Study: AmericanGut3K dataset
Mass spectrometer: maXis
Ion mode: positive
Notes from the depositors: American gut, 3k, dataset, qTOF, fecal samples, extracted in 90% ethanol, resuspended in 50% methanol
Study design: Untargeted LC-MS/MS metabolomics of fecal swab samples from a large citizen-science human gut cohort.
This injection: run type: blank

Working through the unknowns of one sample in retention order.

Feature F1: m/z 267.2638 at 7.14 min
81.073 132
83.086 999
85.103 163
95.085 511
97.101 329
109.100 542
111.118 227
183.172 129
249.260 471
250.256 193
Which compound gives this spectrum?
No confident formula. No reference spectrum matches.

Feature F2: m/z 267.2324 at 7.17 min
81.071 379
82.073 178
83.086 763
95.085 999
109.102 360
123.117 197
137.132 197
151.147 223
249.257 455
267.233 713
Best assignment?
Ion formula probably C17H31O2+.
Annotated peaks: m/z 267.233 C17H31O2+ (precursor) | m/z 137.132 C10H17+ | m/z 123.117 C9H15+ | m/z 95.085 C7H11+ | m/z 83.086 C6H11+ | m/z 81.071 C6H9+

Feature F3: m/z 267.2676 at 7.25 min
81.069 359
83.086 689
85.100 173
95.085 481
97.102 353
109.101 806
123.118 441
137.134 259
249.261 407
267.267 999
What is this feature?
The ion is C18H35O+. A better scan would help confirm this.
Annotated peaks: m/z 267.267 C18H35O+ (precursor) | m/z 109.101 C8H13+ | m/z 97.102 C7H13+ | m/z 95.085 C7H11+ | m/z 83.086 C6H11+ | m/z 81.069 C6H9+

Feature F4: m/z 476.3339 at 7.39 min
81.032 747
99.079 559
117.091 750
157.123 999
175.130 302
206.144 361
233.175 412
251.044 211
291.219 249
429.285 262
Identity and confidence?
Fragments with one fitting formula: 157.123 C9H17O2+, 117.091 C6H13O2+. No confident formula. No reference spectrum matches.

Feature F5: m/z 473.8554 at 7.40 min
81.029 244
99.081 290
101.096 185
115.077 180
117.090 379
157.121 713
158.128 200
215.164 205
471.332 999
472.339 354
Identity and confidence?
Fragments with one fitting formula: 158.128 C7H16N3O+, 99.081 C6H11O+. No confident formula. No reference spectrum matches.

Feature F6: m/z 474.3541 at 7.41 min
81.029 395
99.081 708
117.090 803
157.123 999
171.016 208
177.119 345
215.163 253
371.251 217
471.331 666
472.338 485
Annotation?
Fragments with one fitting formula: 157.123 C9H17O2+, 99.081 C6H11O+. Formula candidates: C24H48N3O6+ (80% of fragment height). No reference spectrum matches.

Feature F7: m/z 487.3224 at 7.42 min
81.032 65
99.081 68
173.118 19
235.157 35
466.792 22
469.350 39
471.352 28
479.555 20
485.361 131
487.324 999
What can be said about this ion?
Ion formula probably C24H48NaO8+. This ion alone may not settle the call.

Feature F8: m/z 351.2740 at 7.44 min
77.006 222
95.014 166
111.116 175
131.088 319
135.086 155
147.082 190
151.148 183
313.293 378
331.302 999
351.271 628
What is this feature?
Fragments with one fitting formula: 151.148 C11H19+, 111.116 C8H15+. No confident formula. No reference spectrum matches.

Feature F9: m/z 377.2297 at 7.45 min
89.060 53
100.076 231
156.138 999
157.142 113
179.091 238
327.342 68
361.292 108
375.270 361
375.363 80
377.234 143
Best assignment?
Fragments with one fitting formula: 100.076 C5H10NO+, 89.060 C4H9O2+. No confident formula. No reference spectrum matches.

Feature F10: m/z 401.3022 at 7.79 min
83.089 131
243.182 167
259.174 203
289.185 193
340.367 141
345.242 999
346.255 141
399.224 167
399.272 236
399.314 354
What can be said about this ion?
Ion formula probably C24H42NaO3+. This ion alone may not settle the call. Much of the strong signal is not assigned to this ion.

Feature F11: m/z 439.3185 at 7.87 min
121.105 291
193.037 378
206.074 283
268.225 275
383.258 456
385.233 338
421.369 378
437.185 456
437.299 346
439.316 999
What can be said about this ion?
The ion is C27H44NaO3+. This ion alone may not settle the call.

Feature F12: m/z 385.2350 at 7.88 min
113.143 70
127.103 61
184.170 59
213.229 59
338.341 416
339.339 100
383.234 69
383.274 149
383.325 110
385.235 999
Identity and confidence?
No confident formula. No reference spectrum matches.

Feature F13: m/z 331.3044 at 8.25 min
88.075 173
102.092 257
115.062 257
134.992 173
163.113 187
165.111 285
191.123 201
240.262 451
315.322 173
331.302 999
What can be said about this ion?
Fragments with one fitting formula: 102.092 C5H12NO+, 88.075 C4H10NO+. No confident formula. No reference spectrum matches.

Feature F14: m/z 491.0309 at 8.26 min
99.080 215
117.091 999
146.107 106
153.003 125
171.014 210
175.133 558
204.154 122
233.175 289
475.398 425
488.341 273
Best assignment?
No confident formula. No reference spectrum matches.

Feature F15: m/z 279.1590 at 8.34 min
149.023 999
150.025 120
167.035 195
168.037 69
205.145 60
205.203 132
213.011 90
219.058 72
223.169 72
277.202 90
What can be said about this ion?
C16H23O4+; most likely C16H22O4 as [M+H]+. No structure assigned. A better scan would help confirm this.
Annotated peaks: m/z 223.169 C14H23O2+ (loss of C2O2) | m/z 149.023 C8H5O3+
Ranked candidates for C16H22O4 [M+H]+: Diisobutyl phthalate, CC(C)COC(=O)c1ccccc1C(=O)OCC(C)C: 27% | di-sec-butyl phthalate, CCC(C)OC(=O)c1ccccc1C(=O)OC(C)CC: 9% | not listed: 64%
